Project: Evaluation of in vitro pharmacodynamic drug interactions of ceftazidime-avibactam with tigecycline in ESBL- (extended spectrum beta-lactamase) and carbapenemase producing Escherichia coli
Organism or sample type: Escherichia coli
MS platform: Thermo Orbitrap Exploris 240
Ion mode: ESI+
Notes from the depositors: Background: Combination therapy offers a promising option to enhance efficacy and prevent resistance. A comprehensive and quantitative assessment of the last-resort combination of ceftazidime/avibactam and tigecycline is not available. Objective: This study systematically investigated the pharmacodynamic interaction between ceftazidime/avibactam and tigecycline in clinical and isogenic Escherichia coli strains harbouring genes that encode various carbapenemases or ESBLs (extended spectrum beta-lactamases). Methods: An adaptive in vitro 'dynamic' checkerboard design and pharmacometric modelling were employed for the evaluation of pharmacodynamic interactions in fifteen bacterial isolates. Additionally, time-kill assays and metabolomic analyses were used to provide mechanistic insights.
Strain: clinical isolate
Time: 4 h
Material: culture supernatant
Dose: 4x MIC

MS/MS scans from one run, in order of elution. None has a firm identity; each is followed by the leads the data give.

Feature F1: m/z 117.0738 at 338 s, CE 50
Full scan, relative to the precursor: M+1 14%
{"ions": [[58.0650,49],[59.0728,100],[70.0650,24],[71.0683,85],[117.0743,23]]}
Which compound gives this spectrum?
[M+H]+ of C5H9NO2, probably Proline, O=C(O)C1CCCN1. Likely class: Carboxylic acids and derivatives. The selected precursor is its M+1 isotope peak. (p = 0.86)

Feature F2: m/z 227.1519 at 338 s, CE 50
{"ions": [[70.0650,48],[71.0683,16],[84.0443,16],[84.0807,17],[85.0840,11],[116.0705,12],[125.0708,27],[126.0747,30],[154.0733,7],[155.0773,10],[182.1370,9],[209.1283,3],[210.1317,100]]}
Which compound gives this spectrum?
Small ions: 125.0708 C6H9N2O+, 116.0705 C5H10NO2+, 84.0807 C5H10N+, 84.0443 C4H6NO+, 70.0650 C4H8N+. Often a marker: 84.0807 (lysine or pipecolate immonium), 84.0443 (glutamate or glutamine fragment), 70.0650 (proline immonium); isomers are possible. Formula: undetermined. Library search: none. The spectrum may be mixed.

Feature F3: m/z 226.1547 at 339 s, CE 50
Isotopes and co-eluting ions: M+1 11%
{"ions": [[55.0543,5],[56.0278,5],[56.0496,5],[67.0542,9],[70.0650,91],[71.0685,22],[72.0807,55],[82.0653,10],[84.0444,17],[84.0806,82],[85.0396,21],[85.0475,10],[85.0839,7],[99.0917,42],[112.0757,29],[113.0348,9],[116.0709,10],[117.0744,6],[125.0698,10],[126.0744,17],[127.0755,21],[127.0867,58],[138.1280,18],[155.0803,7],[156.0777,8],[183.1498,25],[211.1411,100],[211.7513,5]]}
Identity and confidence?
Composition C11H20N3O2+; not identified further. (p = 0.94).
Fragment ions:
- 55.0543: C4H7+
- 56.0496: C3H6N+
- 67.0542: C5H7+
- 70.0650: C4H8N+
- 72.0807: C4H10N+
- 82.0653: C5H8N+
- 84.0444: C4H6NO+
- 84.0806: C5H10N+
- 85.0396: C3H5N2O+
- 99.0917: C5H11N2+
- 112.0757: C6H10NO+
- 113.0348: C4H5N2O2+
- 116.0709: C5H10NO2+
- 125.0698: C6H9N2O+
- 127.0755: C7H11O2+ loss of C4H9N3
- 127.0867: C6H11N2O+ loss of C5H9NO
- 138.1280: C9H16N+ loss of C2H4N2O2
- 183.1498: C10H19N2O+ loss of HNCO

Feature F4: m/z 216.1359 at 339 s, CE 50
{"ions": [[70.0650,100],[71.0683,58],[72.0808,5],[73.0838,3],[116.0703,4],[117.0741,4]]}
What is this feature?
Small ions: 72.0808 C4H10N+, 70.0650 C4H8N+. Often a marker: 70.0650 (proline immonium); isomers are possible. Formula: undetermined. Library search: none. The spectrum may be mixed.

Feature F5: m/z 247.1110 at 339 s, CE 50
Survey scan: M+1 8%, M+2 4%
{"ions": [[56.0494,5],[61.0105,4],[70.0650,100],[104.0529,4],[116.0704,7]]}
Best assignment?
[M+H]+ of C10H18N2O3S; probably Methionylproline, CSCCC(N)C(=O)N1CCCC1C(=O)O or a near isomer. Likely class: Carboxylic acids and derivatives. (p = 0.73).
Fragment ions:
- 56.0494: C3H6N+
- 61.0105: C2H5S+
- 70.0650: C4H8N+
- 116.0704: C5H10NO2+
Ranked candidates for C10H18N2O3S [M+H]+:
- Methionylproline, CSCCC(N)C(=O)N1CCCC1C(=O)O 73%
- Prolyl-Methionine, CSCCC(NC(=O)C1CCCN1)C(=O)O 4%
- none of these 23%

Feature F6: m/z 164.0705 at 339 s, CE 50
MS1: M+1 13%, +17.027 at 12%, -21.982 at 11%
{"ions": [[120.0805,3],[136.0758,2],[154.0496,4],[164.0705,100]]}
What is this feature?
Likely formula C9H9NO2 ([M+H]+, ion C9H10NO2+). (p = 0.92).
Fragment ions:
- 120.0805: C8H10N+ loss of CO2
- 136.0758: C8H10NO+ loss of CO
- 164.0705: C9H10NO2+ precursor
Ranked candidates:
- 4-(aziridin-1-yl)benzoic acid, O=C(O)c1ccc(N2CC2)cc1 as [M+H]+ 11%
- 4-methyl-5,8-dihydropyrano[3,4-b]pyridin-6-one, Cc1ccnc2c1CC(=O)OC2 as [M+H]+ 5%
- 1-ethyl-6-methyl-4-oxopyridine-3-carboxylic acid, CCn1cc(C(=O)O)c(=O)cc1C as [M+H-H2O]+ 4%
- 8-methyl-1,4-dihydro-3,1-benzoxazin-2-one, Cc1cccc2c1NC(=O)OC2 as [M+H]+ 3%
- none of these 77%

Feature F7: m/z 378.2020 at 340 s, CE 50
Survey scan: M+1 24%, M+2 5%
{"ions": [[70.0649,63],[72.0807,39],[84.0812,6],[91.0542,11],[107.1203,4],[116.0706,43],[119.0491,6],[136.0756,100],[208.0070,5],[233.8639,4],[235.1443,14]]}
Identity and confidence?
Tentatively Val-Tyr-Pro, CC(C)C(N)C(=O)NC(Cc1ccc(O)cc1)C(=O)N1CCCC1C(=O)O or a related isomer (C19H27N3O5, [M+H]+). Likely class: Carboxylic acids and derivatives. (p = 0.51).
Fragment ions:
- 70.0649: C4H8N+
- 72.0807: C4H10N+
- 84.0812: C5H10N+
- 91.0542: C7H7+
- 116.0706: C5H10NO2+
- 119.0491: C8H7O+
- 136.0756: C8H10NO+
- 235.1443: C13H19N2O2+
Ranked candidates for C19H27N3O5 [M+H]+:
- Val-Tyr-Pro, CC(C)C(N)C(=O)NC(Cc1ccc(O)cc1)C(=O)N1CCCC1C(=O)O 51%
- Tyr-Val-Pro, CC(C)C(NC(=O)C(N)Cc1ccc(O)cc1)C(=O)N1CCCC1C(=O)O 5%
- none of these 44%

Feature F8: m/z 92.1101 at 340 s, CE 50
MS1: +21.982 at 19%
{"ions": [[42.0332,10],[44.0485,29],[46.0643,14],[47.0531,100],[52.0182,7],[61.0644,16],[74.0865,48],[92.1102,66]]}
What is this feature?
Losses from the precursor: C2H7N to 47.0531. Formula: undetermined. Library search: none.

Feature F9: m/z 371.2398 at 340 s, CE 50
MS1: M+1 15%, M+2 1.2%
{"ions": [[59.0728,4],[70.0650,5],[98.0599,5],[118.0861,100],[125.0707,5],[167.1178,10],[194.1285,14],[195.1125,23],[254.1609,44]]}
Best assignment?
Formula candidates: C16H31N6O4+ (100% of fragment height). The first would be C16H30N6O4 as [M+H]+. Assuming C16H31N6O4+: fragments: 254.1609 C11H20N5O2+, 195.1125 C10H15N2O2+, 194.1285 C10H16N3O+, 167.1178 C9H15N2O+, 125.0707 C6H9N2O+, 118.0861 C5H12NO2+, 98.0599 C5H8NO+, 70.0650 C4H8N+. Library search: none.

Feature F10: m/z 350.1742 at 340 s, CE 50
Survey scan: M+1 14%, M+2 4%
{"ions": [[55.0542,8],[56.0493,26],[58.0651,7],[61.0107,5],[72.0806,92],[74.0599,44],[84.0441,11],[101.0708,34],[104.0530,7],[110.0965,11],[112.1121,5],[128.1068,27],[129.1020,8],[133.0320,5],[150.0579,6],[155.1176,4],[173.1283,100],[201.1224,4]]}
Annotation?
Tentatively Thr-Val-Met, CSCCC(NC(=O)C(NC(=O)C(N)C(C)O)C(C)C)C(=O)O or a related isomer (C14H27N3O5S, [M+H]+). Likely class: Carboxylic acids and derivatives. (p = 0.68).
Fragment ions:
- 55.0542: C4H7+
- 56.0493: C3H6N+
- 58.0651: C3H8N+
- 61.0107: C2H5S+
- 72.0806: C4H10N+
- 74.0599: C3H8NO+
- 84.0441: C4H6NO+
- 101.0708: C4H9N2O+
- 104.0530: C4H10NS+
- 110.0965: C7H12N+
- 112.1121: C7H14N+
- 128.1068: C7H14NO+
- 129.1020: C6H13N2O+
- 133.0320: C5H9O2S+
- 150.0579: C5H12NO2S+
- 155.1176: C8H15N2O+
- 173.1283: C8H17N2O2+
Ranked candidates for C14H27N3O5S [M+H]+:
- Thr-Val-Met, CSCCC(NC(=O)C(NC(=O)C(N)C(C)O)C(C)C)C(=O)O 68%
- Val-Thr-Met, CSCCC(NC(=O)C(NC(=O)C(N)C(C)C)C(C)O)C(=O)O 5%
- none of these 27%

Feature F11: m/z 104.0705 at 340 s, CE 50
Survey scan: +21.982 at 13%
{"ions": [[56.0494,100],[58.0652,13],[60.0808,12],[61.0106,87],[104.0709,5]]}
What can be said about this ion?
Likely formula C4H9NO2 ([M+H]+, ion C4H10NO2+). (p = 0.85).
Fragment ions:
- 56.0494: C3H6N+ loss of CH4O2
- 58.0652: C3H8N+ loss of CH2O2
- 60.0808: C3H10N+ loss of CO2
- 104.0709: C4H10NO2+ precursor
Ranked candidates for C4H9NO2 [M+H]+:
- (3-aminooxetan-3-yl)methanol, NC1(CO)COC1 11%
- none of these 89%

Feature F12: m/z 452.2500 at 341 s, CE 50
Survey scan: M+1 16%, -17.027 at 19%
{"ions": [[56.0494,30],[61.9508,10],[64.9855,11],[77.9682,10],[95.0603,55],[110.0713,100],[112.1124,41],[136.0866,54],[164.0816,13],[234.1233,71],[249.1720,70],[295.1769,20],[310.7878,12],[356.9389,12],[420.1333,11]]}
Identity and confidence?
Tentative composition C21H34N5O6+. This scan alone may not settle the call. (p = 0.77).
Fragment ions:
- 56.0494: C3H6N+
- 95.0603: C5H7N2+
- 110.0713: C5H8N3+
- 112.1124: C7H14N+
- 136.0866: C7H10N3+
- 164.0816: C8H10N3O+
- 234.1233: C12H16N3O2+
- 249.1720: C15H23NO2+•
- 295.1769: C14H23N4O3+

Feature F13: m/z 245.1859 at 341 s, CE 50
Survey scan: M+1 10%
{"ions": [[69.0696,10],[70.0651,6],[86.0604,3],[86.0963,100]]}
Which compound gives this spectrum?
Tentatively H-Leu-Ile-OH, CCC(C)C(NC(=O)C(N)CC(C)C)C(=O)O or a related isomer (C12H24N2O3, [M+H]+). Likely class: Carboxylic acids and derivatives. (p = 0.58).
Fragment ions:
- 69.0696: C5H9+
- 70.0651: C4H8N+
- 86.0963: C5H12N+

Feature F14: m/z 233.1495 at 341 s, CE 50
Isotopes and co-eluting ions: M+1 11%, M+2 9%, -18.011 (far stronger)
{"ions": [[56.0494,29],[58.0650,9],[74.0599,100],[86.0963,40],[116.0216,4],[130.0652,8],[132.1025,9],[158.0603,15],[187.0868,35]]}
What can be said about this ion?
Likely formula C10H20N2O4 ([M+H]+, ion C10H21N2O4+). Likely class: Carboxylic acids and derivatives. (p = 0.95).
Fragment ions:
- 56.0494: C3H6N+
- 58.0650: C3H8N+
- 74.0599: C3H8NO+
- 86.0963: C5H12N+
- 130.0652: C9H8N+
- 132.1025: C6H14NO2+
Ranked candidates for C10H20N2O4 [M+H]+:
- Threonylleucine, CC(C)CC(NC(=O)C(N)C(C)O)C(=O)O 30%
- Thr-Ile, CCC(C)C(NC(=O)C(N)C(C)O)C(=O)O 10%
- none of these 60%

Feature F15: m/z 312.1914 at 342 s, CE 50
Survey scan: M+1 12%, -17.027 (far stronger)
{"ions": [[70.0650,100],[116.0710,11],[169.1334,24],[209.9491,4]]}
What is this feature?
Tentatively Pro-Val-Pro, CC(C)C(NC(=O)C1CCCN1)C(=O)N1CCCC1C(=O)O or a related isomer (C15H25N3O4, [M+H]+). Likely class: Carboxylic acids and derivatives. (p = 0.64).
Fragment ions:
- 70.0650: C4H8N+
- 116.0710: C5H10NO2+
- 169.1334: C9H17N2O+
Ranked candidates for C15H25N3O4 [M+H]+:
- Pro-Val-Pro, CC(C)C(NC(=O)C1CCCN1)C(=O)N1CCCC1C(=O)O 64%
- Val-pro-pro, CC(C)C(N)C(=O)N1CCCC1C(=O)N1CCCC1C(=O)O 6%
- none of these 30%

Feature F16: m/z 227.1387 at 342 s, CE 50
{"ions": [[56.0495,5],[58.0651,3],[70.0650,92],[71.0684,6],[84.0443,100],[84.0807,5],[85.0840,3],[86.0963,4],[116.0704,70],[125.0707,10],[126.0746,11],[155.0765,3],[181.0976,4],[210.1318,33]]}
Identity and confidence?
Likely formula C11H18N2O3 ([M+H]+, ion C11H19N2O3+). Likely class: Carboxylic acids and derivatives. (p = 0.87) The spectrum may be mixed.
Fragment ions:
- 56.0495: C3H6N+
- 70.0650: C4H8N+
- 84.0443: C4H6NO+
- 84.0807: C5H10N+
- 116.0704: C5H10NO2+
- 125.0707: C6H9N2O+
- 181.0976: C9H13N2O2+ loss of C2H6O

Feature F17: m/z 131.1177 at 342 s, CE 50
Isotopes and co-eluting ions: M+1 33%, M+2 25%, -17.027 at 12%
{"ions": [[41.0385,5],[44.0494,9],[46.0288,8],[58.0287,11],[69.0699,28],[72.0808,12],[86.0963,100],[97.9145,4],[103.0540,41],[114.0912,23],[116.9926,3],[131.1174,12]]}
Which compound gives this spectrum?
Losses from the precursor: NH3 to 114.0912, CH3NO to 86.0963. Small ions: 114.0912 C6H12NO+, 86.0963 C5H12N+, 72.0808 C4H10N+, 69.0699 C5H9+, 58.0287 C2H4NO+, 44.0494 C2H6N+, 41.0385 C3H5+. Often a marker: 86.0963 (leucine or isoleucine immonium); isomers are possible. Formula: undetermined. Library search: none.

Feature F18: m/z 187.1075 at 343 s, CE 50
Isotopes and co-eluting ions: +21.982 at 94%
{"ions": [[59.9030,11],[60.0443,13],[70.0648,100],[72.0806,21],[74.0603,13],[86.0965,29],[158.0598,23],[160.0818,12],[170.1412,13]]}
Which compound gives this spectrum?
Likely formula C8H14N2O3 ([M+H]+, ion C8H15N2O3+). Likely class: Carboxylic acids and derivatives. (p = 0.75).
Fragment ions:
- 60.0443: C2H6NO+
- 70.0648: C4H8N+
- 72.0806: C4H10N+
- 74.0603: C3H8NO+
- 86.0965: C5H12N+

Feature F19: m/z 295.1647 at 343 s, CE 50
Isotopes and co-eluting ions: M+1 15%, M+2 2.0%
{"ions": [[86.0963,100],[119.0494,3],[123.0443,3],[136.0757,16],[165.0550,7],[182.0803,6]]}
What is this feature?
Tentatively H-Leu-Tyr-OH, CC(C)CC(N)C(=O)NC(Cc1ccc(O)cc1)C(=O)O or a related isomer (C15H22N2O4, [M+H]+). Likely class: Carboxylic acids and derivatives. (p = 0.65).
Fragment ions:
- 86.0963: C5H12N+
- 136.0757: C8H10NO+
- 165.0550: C9H9O3+
- 182.0803: C9H12NO3+
Ranked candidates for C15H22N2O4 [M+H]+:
- H-Leu-Tyr-OH, CC(C)CC(N)C(=O)NC(Cc1ccc(O)cc1)C(=O)O 65%
- Ile-Tyr, CCC(C)C(N)C(=O)NC(Cc1ccc(O)cc1)C(=O)O 11%
- none of these 24%
